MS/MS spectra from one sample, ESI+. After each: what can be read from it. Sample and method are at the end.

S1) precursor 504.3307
145.105,"92"
184.890,"160"
190.124,"177" <C12H16NO+>
208.131,"116"
216.100,"99"
236.128,"364"
254.139,"218"
305.173,"153"
332.181,"100" <C17H27NNaO4+>
392.206,"120" <C19H31NNaO6+>
444.310,"458"
445.308,"149"
502.314,"93"
504.332,"999" <precursor>
Annotation: C27H47NNaO6+; most likely C27H47NO6 as [M+Na]+. No structure assigned. This scan alone may not settle the call. RT 8.6 min.

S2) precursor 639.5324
115.087,"999" <C5H11N2O+>
116.071,"409" <C5H10NO2+>
117.091,"496" <C6H13O2+>
159.078,"179"
363.301,"847" <C22H39N2O2+>
364.282,"452"
371.242,"173" <C20H35O6+>
381.312,"813" <C22H41N2O3+>
382.318,"288"
389.253,"194"
447.293,"225"
505.342,"197"
621.422,"175"
639.533,"624" <precursor>
Annotation: C37H71N2O6+; most likely C37H70N2O6 as [M+H]+. No structure assigned. Likely class: Carboxylic acids and derivatives. This scan alone may not settle the call. RT 8.6 min.

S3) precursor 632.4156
117.091,"59" <C6H13O2+>
205.089,"65"
290.145,"69"
314.208,"67" <C18H29NNaO2+>
447.297,"79"
460.268,"252" <C24H39NNaO6+>
461.271,"99"
505.347,"57"
520.287,"140" <C26H43NNaO8+>
572.391,"228" <C32H55NNaO6+ (loss of C2H4O2)>
573.400,"126"
629.410,"85"
630.411,"130"
632.414,"999" <precursor>
Annotation: Ion formula probably C34H59NNaO8+. This scan alone may not settle the call. RT 8.7 min.

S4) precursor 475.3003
147.118,"44" <C11H15+>
175.020,"41"
251.049,"863"
252.053,"156"
269.061,"38"
307.111,"999" <C16H20O4P+>
308.115,"259"
309.120,"35"
325.119,"34"
363.174,"685" <C20H28O4P+>
364.178,"136"
365.178,"37"
381.185,"51"
419.239,"62" <C24H36O4P+ (loss of C4H8)>
Annotation: C28H44O4P+; most likely C28H43O4P as [M+H]+. No structure assigned. Likely class: Organic phosphoric acids and derivatives. RT 8.8 min.
Candidates for C28H43O4P [M+H]+, with the chance of each: bis(2,4-ditert-butylphenyl) hydrogen phosphate, CC(C)(C)c1ccc(OP(=O)(O)Oc2ccc(C(C)(C)C)cc2C(C)(C)C)c(C(C)(C)C)c1 (0.30) | bis(2,6-ditert-butylphenyl) hydrogen phosphate, CC(C)(C)c1cccc(C(C)(C)C)c1OP(=O)(O)Oc1c(C(C)(C)C)cccc1C(C)(C)C (0.07) | CC(C)(C)CC(C)(C)c1ccc(OP(=O)(O)Oc2ccc(C(C)(C)CC(C)(C)C)cc2)cc1 (0.04) | bis(3,5-ditert-butylphenyl) hydrogen phosphate, CC(C)(C)c1cc(OP(=O)(O)Oc2cc(C(C)(C)C)cc(C(C)(C)C)c2)cc(C(C)(C)C)c1 (0.03) | other (0.56)

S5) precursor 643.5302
114.055,"330" <C5H8NO2+>
131.082,"999" <C5H11N2O2+>
132.065,"152" <C5H10NO3+>
157.061,"112" <C6H9N2O3+>
237.224,"185" <C16H29O+>
268.272,"118"
367.299,"879" <C21H39N2O3+>
368.297,"195"
383.328,"115" <C22H43N2O3+>
385.310,"215" <C21H41N2O4+>
625.519,"112" <C36H69N2O6+ (loss of H2O)>
641.444,"289"
641.946,"244"
643.529,"245" <precursor>
Annotation: C36H71N2O7+; most likely C36H70N2O7 as [M+H]+. No structure assigned. RT 8.8 min.

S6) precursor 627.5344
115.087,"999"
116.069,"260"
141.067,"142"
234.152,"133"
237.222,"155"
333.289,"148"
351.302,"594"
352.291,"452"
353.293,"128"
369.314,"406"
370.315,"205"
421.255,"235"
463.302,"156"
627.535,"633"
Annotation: By mass alone: 116.069 C5H10NO2+, 115.087 C5H11N2O+. No confident formula. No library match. RT 8.8 min.

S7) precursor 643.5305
103.087,"109" <C4H11N2O+>
114.055,"268" <C5H8NO2+>
115.086,"138" <C5H11N2O+>
131.083,"973" <C5H11N2O2+>
237.226,"189"
349.286,"169"
365.317,"117" <C22H41N2O2+>
367.298,"999" <C21H39N2O3+>
368.300,"278"
383.328,"142" <C22H43N2O3+>
385.307,"363" <C21H41N2O4+>
641.429,"111"
641.929,"107"
643.530,"345" <precursor>
Annotation: C36H71N2O7+; most likely C36H70N2O7 as [M+H]+. No structure assigned. RT 8.8 min.

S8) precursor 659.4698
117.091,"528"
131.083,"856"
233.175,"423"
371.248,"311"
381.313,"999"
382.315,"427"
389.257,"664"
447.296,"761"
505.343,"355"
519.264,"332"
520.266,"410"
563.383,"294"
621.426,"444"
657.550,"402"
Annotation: No confident formula. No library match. RT 8.8 min.

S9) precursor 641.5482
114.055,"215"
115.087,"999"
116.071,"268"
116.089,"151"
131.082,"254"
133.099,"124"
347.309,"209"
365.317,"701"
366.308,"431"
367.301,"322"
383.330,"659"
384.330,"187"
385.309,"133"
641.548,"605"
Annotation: By mass alone: 116.071 C5H10NO2+, 115.087 C5H11N2O+. No confident formula. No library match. RT 9.0 min.

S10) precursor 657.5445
114.054,"334" <C5H8NO2+>
131.082,"999" <C5H11N2O2+>
132.067,"62" <C5H10NO3+>
132.084,"83"
149.093,"118" <C5H13N2O3+>
157.060,"92" <C6H9N2O3+>
363.301,"114"
381.312,"889" <C22H41N2O3+>
382.316,"282"
399.323,"290" <C22H43N2O4+>
400.326,"83"
639.529,"70" <C37H71N2O6+ (loss of H2O)>
640.531,"53"
657.542,"380" <precursor>
Annotation: Ion formula probably C37H73N2O7+. RT 9.0 min.

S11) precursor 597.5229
115.087,"999" <C5H11N2O+>
116.071,"276" <C5H10NO2+>
159.098,"162"
219.072,"148"
302.996,"137"
312.119,"132"
319.275,"163" <C20H35N2O+>
337.286,"655" <C20H37N2O2+>
339.278,"151"
355.296,"401" <C20H39N2O3+>
356.295,"158"
357.309,"139" <C20H41N2O3+>
579.513,"203" <C35H67N2O4+ (loss of H2O)>
597.521,"426" <precursor>
Annotation: Tentatively CCCCCCCCCCCCCCC(=O)OC(CCCCCCC)CCCCCCC(=O)NC(CCCN)C(=O)O or a related isomer (C35H68N2O5, [M+H]+). Likely class: Carboxylic acids and derivatives. This scan alone may not settle the call. RT 9.0 min.
Candidates for C35H68N2O5 [M+H]+, with the chance of each: CCCCCCCCCCCCCCC(=O)OC(CCCCCCC)CCCCCCC(=O)NC(CCCN)C(=O)O (0.11) | 5-amino-2-(9-decanoyloxyicosanoylamino)pentanoic acid, CCCCCCCCCCCC(CCCCCCCC(=O)NC(CCCN)C(=O)O)OC(=O)CCCCCCCCC (0.05) | 5-amino-2-(7-icosanoyloxydecanoylamino)pentanoic acid, CCCCCCCCCCCCCCCCCCCC(=O)OC(CCC)CCCCCC(=O)NC(CCCN)C(=O)O (0.03) | 5-amino-2-(9-dodecanoyloxyoctadecanoylamino)pentanoic acid, CCCCCCCCCCCC(=O)OC(CCCCCCCCC)CCCCCCCC(=O)NC(CCCN)C(=O)O (0.03) | other (0.78)

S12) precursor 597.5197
113.072,"147" <C5H9N2O+>
115.086,"999" <C5H11N2O+>
116.070,"399" <C5H10NO2+>
135.116,"114" <C10H15+>
159.077,"142" <C6H11N2O3+>
226.952,"114"
319.274,"327" <C20H35N2O+>
337.285,"630" <C20H37N2O2+>
338.270,"351" <C20H36NO3+>
355.295,"462" <C20H39N2O3+>
356.299,"166"
357.310,"106" <C20H41N2O3+>
373.300,"338"
597.520,"385" <precursor>
Annotation: [M+H]+ of C35H68N2O5; probably CCCCCCCCCCCCCCC(=O)OC(CCCCCCC)CCCCCCC(=O)NC(CCCN)C(=O)O or a near isomer. Likely class: Carboxylic acids and derivatives. RT 9.0 min.
Candidates for C35H68N2O5 [M+H]+, with the chance of each: CCCCCCCCCCCCCCC(=O)OC(CCCCCCC)CCCCCCC(=O)NC(CCCN)C(=O)O (0.15) | 5-amino-2-(9-decanoyloxyicosanoylamino)pentanoic acid, CCCCCCCCCCCC(CCCCCCCC(=O)NC(CCCN)C(=O)O)OC(=O)CCCCCCCCC (0.07) | 5-amino-2-(7-icosanoyloxydecanoylamino)pentanoic acid, CCCCCCCCCCCCCCCCCCCC(=O)OC(CCC)CCCCCC(=O)NC(CCCN)C(=O)O (0.04) | 5-amino-2-(9-dodecanoyloxyoctadecanoylamino)pentanoic acid, CCCCCCCCCCCC(=O)OC(CCCCCCCCC)CCCCCCCC(=O)NC(CCCN)C(=O)O (0.04) | other (0.70)

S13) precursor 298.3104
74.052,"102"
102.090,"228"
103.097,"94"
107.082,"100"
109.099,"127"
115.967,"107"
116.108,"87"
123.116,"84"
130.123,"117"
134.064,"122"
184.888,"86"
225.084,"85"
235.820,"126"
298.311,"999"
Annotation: Ion formula probably C19H40NO+. RT 9.1 min.

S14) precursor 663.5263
114.054,"83"
132.083,"115"
137.068,"527" <C5H10N2NaO+>
382.317,"89"
383.315,"110"
384.322,"111" <C24H43NNaO+>
387.291,"186" <C23H40NaO3+>
405.308,"303" <C22H42N2NaO3+>
406.313,"120"
550.449,"135"
660.449,"93"
660.553,"93"
661.453,"131"
663.525,"999" <precursor>
Annotation: Ion formula probably C37H72N2NaO6+. Another ion of the same compound would help confirm this. RT 9.1 min.

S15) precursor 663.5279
114.050,"86"
131.083,"136"
132.082,"103" <C9H10N+>
137.068,"722" <C5H10N2NaO+>
383.319,"80" <C23H43O4+>
387.302,"105" <C22H40N2NaO2+>
401.329,"102" <C23H45O5+>
405.309,"176" <C22H42N2NaO3+>
406.313,"116" <C21H44NO6+>
549.445,"270"
550.444,"133"
551.453,"127"
646.499,"103" <C37H69NNaO6+ (loss of NH3)>
663.528,"999" <precursor>
Annotation: Ion formula probably C37H72N2NaO6+. Another ion of the same compound would help confirm this. RT 9.2 min.

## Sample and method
Source given for the study: environmental samples
MS platform: maXis
Study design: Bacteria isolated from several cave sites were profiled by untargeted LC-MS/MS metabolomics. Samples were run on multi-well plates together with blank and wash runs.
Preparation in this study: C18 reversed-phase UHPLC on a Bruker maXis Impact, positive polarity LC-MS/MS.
Setting: cave
Material: bacterial isolate
Title: Cave Bacteria Metabolic Profiling
Repository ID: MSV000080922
